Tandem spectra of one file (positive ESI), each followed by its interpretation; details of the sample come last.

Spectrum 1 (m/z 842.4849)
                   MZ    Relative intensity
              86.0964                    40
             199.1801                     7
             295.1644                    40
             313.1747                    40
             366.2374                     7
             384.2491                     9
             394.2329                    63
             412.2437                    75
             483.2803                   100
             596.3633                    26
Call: Fragment formulas: 313.1747 C15H25N2O5+, 295.1644 C15H23N2O4+, 86.0964 C5H12N+. Best ion formula, uncertain: C39H68N7O13+. Estimated probability 0.67. Eluted at 4.0 min.

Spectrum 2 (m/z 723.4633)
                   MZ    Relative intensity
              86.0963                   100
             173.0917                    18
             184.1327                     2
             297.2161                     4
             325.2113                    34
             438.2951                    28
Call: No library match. Tentative formulas, best first: C36H63N6O9+ (100% of fragment height). Fragments with one fitting formula: 173.0917 C7H13N2O3+, 86.0963 C5H12N+. Eluted at 4.4 min.

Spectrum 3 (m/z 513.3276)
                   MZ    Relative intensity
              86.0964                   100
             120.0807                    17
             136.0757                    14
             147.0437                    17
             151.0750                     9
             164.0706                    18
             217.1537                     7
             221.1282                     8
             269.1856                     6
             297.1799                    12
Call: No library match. Tentative formulas, best first: C25H45N4O7+ (94% of fragment height). Fragments with one fitting formula: 136.0757 C8H10NO+, 120.0807 C8H10N+, 86.0964 C5H12N+. Eluted at 3.8 min.

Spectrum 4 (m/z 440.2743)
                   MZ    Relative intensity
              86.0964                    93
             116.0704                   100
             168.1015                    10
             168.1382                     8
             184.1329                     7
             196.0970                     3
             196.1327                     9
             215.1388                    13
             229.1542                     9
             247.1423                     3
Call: Fragments: 116.0704 C5H10NO2+, 86.0964 C5H12N+. Likely formula C22H37N3O6 ([M+H]+, ion C22H38N3O6+). Estimated probability 0.89. Eluted at 4.0 min.

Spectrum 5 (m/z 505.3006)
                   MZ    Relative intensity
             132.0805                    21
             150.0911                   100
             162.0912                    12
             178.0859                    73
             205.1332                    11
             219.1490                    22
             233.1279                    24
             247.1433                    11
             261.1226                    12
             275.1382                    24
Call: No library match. Tentative formulas, best first: C26H41N4O6+ (100% of fragment height). Fragments with one fitting formula: 150.0911 C9H12NO+, 132.0805 C9H10N+. Eluted at 4.0 min.

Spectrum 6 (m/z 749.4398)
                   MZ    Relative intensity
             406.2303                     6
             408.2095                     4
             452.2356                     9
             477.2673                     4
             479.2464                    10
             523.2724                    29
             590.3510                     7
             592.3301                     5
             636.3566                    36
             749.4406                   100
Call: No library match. Tentative formulas, best first: C36H65N2O14+ (100% of fragment height). Eluted at 4.3 min.

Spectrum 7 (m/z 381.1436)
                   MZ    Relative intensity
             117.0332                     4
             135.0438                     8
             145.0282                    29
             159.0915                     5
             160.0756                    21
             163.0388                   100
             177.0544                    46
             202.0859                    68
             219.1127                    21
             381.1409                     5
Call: Fragment formulas: 202.0859 C12H12NO2+, 163.0388 C9H7O3+. [M+H]+ of C21H20N2O5; best candidate, uncertain: COC(=O)C(Cc1c[nH]c2ccccc12)NC(=O)C=Cc1ccc(O)c(O)c1. Class: Carboxylic acids and derivatives. Estimated probability 0.57. Eluted at 3.4 min.
Ranked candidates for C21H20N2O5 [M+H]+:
  COC(=O)C(Cc1c[nH]c2ccccc12)NC(=O)C=Cc1ccc(O)c(O)c1, p=0.57
  other, p=0.43

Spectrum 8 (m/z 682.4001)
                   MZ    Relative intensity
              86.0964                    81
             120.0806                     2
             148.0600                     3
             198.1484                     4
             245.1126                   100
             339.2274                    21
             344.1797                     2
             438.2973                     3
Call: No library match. Formula: undetermined. Fragments with one fitting formula: 86.0964 C5H12N+. Eluted at 4.0 min.

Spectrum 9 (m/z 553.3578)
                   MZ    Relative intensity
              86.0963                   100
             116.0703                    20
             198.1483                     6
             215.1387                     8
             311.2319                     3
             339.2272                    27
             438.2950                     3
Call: Fragment formulas: 339.2272 C18H31N2O4+, 215.1387 C10H19N2O3+, 116.0703 C5H10NO2+, 86.0963 C5H12N+. Likely formula C28H48N4O7 ([M+H]+, ion C28H49N4O7+). Estimated probability 0.74. Eluted at 4.3 min.

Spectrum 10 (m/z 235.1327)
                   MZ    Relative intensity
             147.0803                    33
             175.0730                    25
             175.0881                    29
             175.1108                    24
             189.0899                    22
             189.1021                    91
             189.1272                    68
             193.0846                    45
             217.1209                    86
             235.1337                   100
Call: Fragment formulas: 193.0846 C11H13O3+, 189.1272 C13H17O+, 189.0899 C12H13O2+, 175.1108 C12H15O+, 147.0803 C10H11O+. The ion is C14H19O3+. Estimated probability 0.99. Eluted at 3.3 min.

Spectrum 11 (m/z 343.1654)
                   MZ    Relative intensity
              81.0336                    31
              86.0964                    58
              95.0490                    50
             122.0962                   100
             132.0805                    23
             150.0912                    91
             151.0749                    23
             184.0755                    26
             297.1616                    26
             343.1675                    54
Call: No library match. Tentative formulas, best first: C19H23N2O4+ (87% of fragment height). The first would be C19H22N2O4 as [M+H]+. If C19H23N2O4+: assigned ions: 184.0755 C12H10NO+, 150.0912 C9H12NO+, 122.0962 C8H12N+, 95.0490 C6H7O+, 86.0964 C5H12N+, 81.0336 C5H5O+. Eluted at 3.8 min.

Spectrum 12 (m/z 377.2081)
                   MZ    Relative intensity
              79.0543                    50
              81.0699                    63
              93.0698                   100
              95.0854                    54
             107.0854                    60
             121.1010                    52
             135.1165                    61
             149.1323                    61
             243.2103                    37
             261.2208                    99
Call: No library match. Tentative formulas, best first: C23H30NaO3+ (95% of fragment height); C20H34KO4+ (95% of fragment height). Fragments with one fitting formula: 135.1165 C10H15+, 93.0698 C7H9+, 81.0699 C6H9+. Eluted at 3.8 min.

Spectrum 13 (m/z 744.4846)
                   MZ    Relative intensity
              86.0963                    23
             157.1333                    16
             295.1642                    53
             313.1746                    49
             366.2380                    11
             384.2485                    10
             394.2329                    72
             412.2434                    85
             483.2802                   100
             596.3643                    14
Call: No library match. Tentative formulas, best first: C35H66N7O10+ (100% of fragment height). Fragments with one fitting formula: 157.1333 C8H17N2O+, 86.0963 C5H12N+. Eluted at 4.3 min.

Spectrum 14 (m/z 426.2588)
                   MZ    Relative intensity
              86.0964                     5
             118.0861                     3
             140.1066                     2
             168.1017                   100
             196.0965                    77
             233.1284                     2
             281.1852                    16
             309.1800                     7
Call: Peaks explained: 281.1852 C15H25N2O3+, 196.0965 C10H14NO3+, 168.1017 C9H14NO2+. Likely formula C21H35N3O6 ([M+H]+, ion C21H36N3O6+). Estimated probability 0.75. Eluted at 3.4 min.

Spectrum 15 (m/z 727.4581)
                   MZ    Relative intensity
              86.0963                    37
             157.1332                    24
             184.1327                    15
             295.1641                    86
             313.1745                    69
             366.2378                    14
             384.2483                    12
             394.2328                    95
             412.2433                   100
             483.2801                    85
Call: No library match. Tentative formulas, best first: C35H63N6O10+ (100% of fragment height). Fragments with one fitting formula: 157.1332 C8H17N2O+, 86.0963 C5H12N+. Eluted at 4.2 min.

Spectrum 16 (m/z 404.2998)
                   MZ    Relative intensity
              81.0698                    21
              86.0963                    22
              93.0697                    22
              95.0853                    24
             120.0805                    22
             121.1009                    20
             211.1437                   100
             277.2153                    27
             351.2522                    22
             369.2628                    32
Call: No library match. Formula: undetermined. Losses from the precursor: H2O + NH3 to 369.2628. Fragments with one fitting formula: 120.0805 C8H10N+, 95.0853 C7H11+, 86.0963 C5H12N+. Eluted at 3.9 min.

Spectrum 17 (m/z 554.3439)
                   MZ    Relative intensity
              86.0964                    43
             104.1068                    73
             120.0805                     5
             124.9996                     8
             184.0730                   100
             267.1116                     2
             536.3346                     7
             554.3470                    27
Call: Fragment formulas: 184.0730 C5H15NO4P+, 104.1068 C5H14NO+, 86.0964 C5H12N+. A weak lead: PC 18:0;O, C26H52NO9P, [M+H]+. Estimated probability 0.92. Eluted at 3.5 min.

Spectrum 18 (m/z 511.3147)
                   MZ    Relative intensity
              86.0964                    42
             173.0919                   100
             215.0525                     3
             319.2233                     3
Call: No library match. Tentative formulas, best first: C30H43N2O5+ (93% of fragment height). Fragments with one fitting formula: 173.0919 C7H13N2O3+, 86.0964 C5H12N+. Eluted at 3.9 min.

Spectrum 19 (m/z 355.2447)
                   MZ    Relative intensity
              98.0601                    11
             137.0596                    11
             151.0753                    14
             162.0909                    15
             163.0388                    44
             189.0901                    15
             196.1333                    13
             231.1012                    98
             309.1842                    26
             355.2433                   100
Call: The ion is C18H36NaO5+. Another ion of the same compound would help confirm this. Eluted at 3.5 min.

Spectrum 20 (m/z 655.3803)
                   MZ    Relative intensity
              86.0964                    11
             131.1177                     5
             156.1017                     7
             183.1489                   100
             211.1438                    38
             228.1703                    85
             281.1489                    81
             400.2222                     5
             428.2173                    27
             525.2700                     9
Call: Fragments: 228.1703 C11H22N3O2+, 183.1489 C10H19N2O+. Likely formula C34H50N6O7 ([M+H]+, ion C34H51N6O7+). Estimated probability 0.84. Eluted at 3.8 min.

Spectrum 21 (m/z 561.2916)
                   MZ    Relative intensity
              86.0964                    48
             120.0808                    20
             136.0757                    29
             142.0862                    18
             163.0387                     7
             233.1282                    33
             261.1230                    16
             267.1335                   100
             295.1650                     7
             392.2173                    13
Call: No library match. Formula: undetermined. Fragments with one fitting formula: 136.0757 C8H10NO+, 120.0808 C8H10N+, 86.0964 C5H12N+. Eluted at 3.3 min.

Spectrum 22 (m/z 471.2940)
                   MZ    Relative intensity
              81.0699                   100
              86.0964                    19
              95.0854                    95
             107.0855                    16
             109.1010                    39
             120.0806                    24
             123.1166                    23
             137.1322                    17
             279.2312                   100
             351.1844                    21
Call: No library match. Formula: undetermined. Fragments with one fitting formula: 109.1010 C8H13+, 95.0854 C7H11+, 81.0699 C6H9+. Eluted at 3.9 min.

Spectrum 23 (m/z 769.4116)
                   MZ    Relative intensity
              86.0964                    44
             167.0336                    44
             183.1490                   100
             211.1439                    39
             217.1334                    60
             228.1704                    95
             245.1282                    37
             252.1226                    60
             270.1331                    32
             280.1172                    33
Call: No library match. Formula: undetermined. Fragments with one fitting formula: 86.0964 C5H12N+. Eluted at 3.5 min.

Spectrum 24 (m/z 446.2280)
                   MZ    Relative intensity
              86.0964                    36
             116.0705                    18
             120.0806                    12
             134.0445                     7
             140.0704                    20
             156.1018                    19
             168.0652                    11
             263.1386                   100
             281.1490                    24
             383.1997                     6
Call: Best ion formula, uncertain: C23H32N3O6+. Estimated probability 0.60. Eluted at 3.5 min.

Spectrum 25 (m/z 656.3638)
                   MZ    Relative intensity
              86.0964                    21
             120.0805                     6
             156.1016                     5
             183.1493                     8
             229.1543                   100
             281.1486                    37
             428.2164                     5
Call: Fragments: 428.2164 C23H30N3O5+, 281.1486 C14H21N2O4+, 229.1543 C11H21N2O3+, 183.1493 C10H19N2O+, 120.0805 C8H10N+, 86.0964 C5H12N+. Best ion formula, uncertain: C34H50N5O8+. Estimated probability 0.61. Eluted at 4.0 min.

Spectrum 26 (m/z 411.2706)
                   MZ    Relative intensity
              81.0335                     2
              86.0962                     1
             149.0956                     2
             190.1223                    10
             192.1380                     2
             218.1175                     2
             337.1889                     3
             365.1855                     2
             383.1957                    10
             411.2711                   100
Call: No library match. Formula: undetermined. Fragments with one fitting formula: 149.0956 C10H13O+, 86.0962 C5H12N+, 81.0335 C5H5O+. Eluted at 4.1 min.

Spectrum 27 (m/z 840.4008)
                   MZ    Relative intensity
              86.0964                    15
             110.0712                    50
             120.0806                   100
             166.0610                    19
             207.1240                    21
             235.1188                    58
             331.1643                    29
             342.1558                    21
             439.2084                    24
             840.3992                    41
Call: Main product ions: 342.1558 C17H20N5O3+, 331.1643 C18H23N2O4+, 235.1188 C11H15N4O2+, 207.1240 C10H15N4O+, 120.0806 C8H10N+, 110.0712 C5H8N3+. Likely formula C43H53N9O9 ([M+H]+, ion C43H54N9O9+). Estimated probability 0.87. Eluted at 3.4 min.

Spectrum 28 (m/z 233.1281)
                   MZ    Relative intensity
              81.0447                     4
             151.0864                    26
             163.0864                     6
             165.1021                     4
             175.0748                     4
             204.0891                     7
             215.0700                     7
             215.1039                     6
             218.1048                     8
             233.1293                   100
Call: Fragment formulas: 175.0748 C11H11O2+, 163.0864 C9H11N2O+, 151.0864 C8H11N2O+. Best ion formula, uncertain: C13H17N2O2+. Estimated probability 0.60. Eluted at 3.4 min.

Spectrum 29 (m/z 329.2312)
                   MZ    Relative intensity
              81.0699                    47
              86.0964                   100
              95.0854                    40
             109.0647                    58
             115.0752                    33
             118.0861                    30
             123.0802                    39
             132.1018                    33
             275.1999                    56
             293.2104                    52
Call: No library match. Formula: undetermined. Losses from the precursor: 2 H2O to 293.2104, 3 H2O to 275.1999. Fragments with one fitting formula: 109.0647 C7H9O+, 86.0964 C5H12N+, 81.0699 C6H9+. Eluted at 3.8 min.

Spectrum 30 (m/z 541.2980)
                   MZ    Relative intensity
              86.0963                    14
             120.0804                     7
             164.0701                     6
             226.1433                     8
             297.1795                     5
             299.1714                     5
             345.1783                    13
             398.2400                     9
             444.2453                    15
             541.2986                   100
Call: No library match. Formula: undetermined. Fragments with one fitting formula: 120.0804 C8H10N+, 86.0963 C5H12N+. Eluted at 4.1 min.

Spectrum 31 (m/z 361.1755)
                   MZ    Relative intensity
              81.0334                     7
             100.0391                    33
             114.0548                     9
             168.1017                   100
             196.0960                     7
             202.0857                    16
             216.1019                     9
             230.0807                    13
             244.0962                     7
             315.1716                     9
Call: Fragments: 202.0857 C12H12NO2+, 168.1017 C9H14NO2+, 100.0391 C4H6NO2+. Likely formula C19H24N2O5 ([M+H]+, ion C19H25N2O5+). Estimated probability 0.79. Eluted at 3.5 min.

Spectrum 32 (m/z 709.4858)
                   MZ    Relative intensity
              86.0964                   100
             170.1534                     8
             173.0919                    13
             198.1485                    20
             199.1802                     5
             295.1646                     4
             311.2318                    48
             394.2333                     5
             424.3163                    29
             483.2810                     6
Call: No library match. Formula: undetermined. Fragments with one fitting formula: 173.0919 C7H13N2O3+, 170.1534 C10H20NO+, 86.0964 C5H12N+. Eluted at 4.3 min.

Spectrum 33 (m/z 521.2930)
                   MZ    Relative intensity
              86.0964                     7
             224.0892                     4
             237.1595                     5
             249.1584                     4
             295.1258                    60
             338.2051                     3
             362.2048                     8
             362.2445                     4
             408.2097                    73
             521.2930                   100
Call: Main product ions: 408.2097 C18H31N3NaO6+, 295.1258 C12H20N2NaO5+. Likely formula C24H42N4O7 ([M+Na]+, ion C24H42N4NaO7+). Class: Carboxylic acids and derivatives. Estimated probability 0.89. Eluted at 3.8 min.

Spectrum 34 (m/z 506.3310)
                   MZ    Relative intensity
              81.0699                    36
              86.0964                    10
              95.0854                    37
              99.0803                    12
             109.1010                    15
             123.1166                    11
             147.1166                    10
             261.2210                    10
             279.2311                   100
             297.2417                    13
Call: Fragment formulas: 297.2417 C18H33O3+, 279.2311 C18H31O2+, 109.1010 C8H13+, 99.0803 C6H11O+, 95.0854 C7H11+, 81.0699 C6H9+. Likely formula C25H44O9 ([M+NH4]+, ion C25H48NO9+). Estimated probability 0.77. Eluted at 3.9 min.

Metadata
MS platform: Q Exactive
Run type: standard
Extract: methanol-water (1:1)
Material: coffee stain extract
Method: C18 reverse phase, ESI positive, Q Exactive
Study: phase2 1000 teeth
MassIVE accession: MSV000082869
